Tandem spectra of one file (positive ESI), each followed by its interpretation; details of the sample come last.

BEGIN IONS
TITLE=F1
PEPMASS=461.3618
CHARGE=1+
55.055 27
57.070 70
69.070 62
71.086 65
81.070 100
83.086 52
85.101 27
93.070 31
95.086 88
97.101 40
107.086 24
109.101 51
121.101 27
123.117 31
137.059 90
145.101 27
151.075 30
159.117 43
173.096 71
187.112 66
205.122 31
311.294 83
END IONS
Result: Fragments with one fitting formula: 95.086 C7H11+, 81.070 C6H9+, 71.086 C5H11+, 69.070 C5H9+, 57.070 C4H9+. Retention time: 517 s.

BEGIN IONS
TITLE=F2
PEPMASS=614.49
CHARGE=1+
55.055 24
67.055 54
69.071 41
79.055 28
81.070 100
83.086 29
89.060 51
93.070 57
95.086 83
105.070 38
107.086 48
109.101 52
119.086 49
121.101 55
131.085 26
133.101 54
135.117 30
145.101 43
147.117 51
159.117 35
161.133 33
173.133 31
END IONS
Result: Fragments with one fitting formula: 109.101 C8H13+, 95.086 C7H11+, 93.070 C7H9+, 81.070 C6H9+, 67.055 C5H7+. Retention time: 517 s.

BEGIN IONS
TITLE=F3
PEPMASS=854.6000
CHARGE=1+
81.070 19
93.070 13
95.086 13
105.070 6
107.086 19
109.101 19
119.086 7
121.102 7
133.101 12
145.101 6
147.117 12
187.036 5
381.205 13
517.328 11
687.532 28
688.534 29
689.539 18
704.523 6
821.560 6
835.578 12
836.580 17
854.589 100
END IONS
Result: Fragments with one fitting formula: 109.101 C8H13+, 107.086 C8H11+, 95.086 C7H11+, 93.070 C7H9+, 81.070 C6H9+. Retention time: 518 s.

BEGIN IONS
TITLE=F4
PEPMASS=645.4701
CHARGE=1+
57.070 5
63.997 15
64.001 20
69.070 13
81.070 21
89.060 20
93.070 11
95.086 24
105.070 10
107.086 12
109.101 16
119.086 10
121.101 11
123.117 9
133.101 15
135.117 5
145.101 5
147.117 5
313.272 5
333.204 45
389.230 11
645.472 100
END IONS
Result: Fragments with one fitting formula: 109.101 C8H13+, 95.086 C7H11+, 89.060 C4H9O2+, 81.070 C6H9+, 69.070 C5H9+. Retention time: 519 s.

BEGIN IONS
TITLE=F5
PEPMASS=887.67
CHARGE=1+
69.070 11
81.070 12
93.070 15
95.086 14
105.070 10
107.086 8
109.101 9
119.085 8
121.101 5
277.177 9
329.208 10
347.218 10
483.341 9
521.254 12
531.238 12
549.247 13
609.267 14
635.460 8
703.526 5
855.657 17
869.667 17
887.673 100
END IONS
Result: Fragments with one fitting formula: 105.070 C8H9+, 95.086 C7H11+, 93.070 C7H9+, 81.070 C6H9+, 69.070 C5H9+. Retention time: 519 s.

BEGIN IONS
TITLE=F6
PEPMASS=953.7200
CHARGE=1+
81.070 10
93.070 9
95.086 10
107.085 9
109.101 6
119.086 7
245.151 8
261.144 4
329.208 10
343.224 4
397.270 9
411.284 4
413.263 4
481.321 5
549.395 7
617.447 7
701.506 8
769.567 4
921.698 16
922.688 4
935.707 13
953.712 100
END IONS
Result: Fragments with one fitting formula: 119.086 C9H11+, 107.085 C8H11+, 95.086 C7H11+, 93.070 C7H9+, 81.070 C6H9+. Retention time: 519 s.

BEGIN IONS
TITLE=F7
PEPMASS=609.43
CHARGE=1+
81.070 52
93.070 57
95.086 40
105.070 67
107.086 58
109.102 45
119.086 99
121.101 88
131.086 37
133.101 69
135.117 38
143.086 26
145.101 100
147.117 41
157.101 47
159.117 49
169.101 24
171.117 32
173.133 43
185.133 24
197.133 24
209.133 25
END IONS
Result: Fragments with one fitting formula: 145.101 C11H13+, 119.086 C9H11+, 107.086 C8H11+, 105.070 C8H9+, 93.070 C7H9+. Retention time: 519 s.

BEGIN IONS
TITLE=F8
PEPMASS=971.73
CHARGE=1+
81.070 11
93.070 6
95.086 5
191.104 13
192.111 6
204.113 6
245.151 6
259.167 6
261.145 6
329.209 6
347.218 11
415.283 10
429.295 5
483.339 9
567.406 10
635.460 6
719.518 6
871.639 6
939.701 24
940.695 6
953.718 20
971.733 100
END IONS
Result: Fragments with one fitting formula: 95.086 C7H11+, 93.070 C7H9+, 81.070 C6H9+. Retention time: 520 s.

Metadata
Sample origin: Euphorbiaceae
Acquired on: Q-Exactive Plus
Preparation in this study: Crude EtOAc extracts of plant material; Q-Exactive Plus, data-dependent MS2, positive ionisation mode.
Extract: ethyl acetate
Setting: New Caledonia
Method: Q-Exactive Plus, ddMS2, positive mode
Material: plant crude extract
Study: New Caledonian Euphorbiaceae part1
